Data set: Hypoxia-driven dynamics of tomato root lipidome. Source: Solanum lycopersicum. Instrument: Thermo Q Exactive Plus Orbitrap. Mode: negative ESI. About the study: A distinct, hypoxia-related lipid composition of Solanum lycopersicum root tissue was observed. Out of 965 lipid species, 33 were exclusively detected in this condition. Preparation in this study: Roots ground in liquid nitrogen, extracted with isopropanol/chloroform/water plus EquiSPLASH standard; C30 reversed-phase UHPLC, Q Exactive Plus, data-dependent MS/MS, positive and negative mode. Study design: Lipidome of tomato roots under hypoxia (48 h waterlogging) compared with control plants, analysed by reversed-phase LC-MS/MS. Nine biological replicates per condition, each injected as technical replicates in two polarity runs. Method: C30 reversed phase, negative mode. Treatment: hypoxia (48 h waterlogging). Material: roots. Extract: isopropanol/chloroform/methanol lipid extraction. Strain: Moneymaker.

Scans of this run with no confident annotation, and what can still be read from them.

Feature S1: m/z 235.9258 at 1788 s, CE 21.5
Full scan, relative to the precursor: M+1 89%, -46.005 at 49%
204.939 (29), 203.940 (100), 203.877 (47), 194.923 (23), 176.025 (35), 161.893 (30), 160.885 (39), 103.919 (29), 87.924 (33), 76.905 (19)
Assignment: Likely inorganic or metal-containing ion.

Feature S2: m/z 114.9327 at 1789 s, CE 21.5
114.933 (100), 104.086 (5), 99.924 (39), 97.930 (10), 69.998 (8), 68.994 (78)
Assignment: Likely inorganic or metal-containing ion. This scan alone may not settle the call. The spectrum may be mixed.

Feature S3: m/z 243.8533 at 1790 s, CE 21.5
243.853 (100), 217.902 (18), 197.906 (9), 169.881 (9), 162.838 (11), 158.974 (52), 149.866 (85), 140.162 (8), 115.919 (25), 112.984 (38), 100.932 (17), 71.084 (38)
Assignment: Likely inorganic or metal-containing ion. The spectrum may be mixed.

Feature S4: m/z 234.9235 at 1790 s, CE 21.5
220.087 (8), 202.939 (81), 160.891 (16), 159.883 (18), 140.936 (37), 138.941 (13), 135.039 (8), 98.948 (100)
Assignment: Likely inorganic or metal-containing ion.

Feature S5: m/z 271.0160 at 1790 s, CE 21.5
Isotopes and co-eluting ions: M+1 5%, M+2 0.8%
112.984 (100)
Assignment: Likely inorganic or metal-containing ion.

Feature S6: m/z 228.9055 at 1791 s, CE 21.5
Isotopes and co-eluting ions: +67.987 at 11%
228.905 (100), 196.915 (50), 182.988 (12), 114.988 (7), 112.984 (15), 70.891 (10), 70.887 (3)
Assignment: Likely inorganic or metal-containing ion.

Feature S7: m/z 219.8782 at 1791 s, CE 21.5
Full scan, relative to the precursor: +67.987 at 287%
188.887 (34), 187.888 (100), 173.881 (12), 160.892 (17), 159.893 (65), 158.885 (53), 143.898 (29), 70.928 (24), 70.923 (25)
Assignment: Likely inorganic or metal-containing ion.

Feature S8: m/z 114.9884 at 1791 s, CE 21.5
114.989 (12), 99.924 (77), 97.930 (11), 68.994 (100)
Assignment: Likely inorganic or metal-containing ion. This scan alone may not settle the call. The spectrum may be mixed.

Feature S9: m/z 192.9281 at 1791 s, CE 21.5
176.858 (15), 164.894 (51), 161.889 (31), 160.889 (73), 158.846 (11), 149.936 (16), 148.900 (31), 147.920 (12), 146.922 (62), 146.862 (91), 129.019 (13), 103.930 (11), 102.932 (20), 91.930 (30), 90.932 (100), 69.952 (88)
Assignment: Likely inorganic or metal-containing ion. The spectrum may be mixed.

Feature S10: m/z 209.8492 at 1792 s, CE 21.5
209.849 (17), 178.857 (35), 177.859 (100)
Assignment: Likely inorganic or metal-containing ion.

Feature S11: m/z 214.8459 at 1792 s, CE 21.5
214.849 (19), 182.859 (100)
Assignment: Likely inorganic or metal-containing ion. This scan alone may not settle the call. The spectrum may be mixed.

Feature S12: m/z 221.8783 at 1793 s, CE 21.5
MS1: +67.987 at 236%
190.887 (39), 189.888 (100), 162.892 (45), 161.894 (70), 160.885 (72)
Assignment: Likely inorganic or metal-containing ion.

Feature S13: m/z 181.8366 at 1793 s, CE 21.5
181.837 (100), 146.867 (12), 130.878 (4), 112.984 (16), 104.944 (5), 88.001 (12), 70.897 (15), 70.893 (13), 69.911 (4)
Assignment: Likely inorganic or metal-containing ion.

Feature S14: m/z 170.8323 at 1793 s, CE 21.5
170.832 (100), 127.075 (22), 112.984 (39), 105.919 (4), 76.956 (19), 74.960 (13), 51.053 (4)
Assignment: Likely inorganic or metal-containing ion. The spectrum may be mixed.

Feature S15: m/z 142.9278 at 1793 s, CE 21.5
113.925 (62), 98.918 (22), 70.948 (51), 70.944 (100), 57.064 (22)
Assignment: Likely inorganic or metal-containing ion. The spectrum may be mixed.

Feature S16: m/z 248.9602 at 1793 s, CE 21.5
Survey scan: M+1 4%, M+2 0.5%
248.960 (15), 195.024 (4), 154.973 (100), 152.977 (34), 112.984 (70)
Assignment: Likely inorganic or metal-containing ion.

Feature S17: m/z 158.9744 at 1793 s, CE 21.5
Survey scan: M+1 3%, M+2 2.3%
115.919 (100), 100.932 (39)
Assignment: Likely inorganic or metal-containing ion.

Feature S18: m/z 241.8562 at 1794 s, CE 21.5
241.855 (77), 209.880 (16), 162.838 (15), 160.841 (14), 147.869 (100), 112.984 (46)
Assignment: Likely inorganic or metal-containing ion. This scan alone may not settle the call.

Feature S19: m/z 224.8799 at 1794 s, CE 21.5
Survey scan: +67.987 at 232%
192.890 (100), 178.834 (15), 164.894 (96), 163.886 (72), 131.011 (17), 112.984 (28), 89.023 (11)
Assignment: Likely inorganic or metal-containing ion.
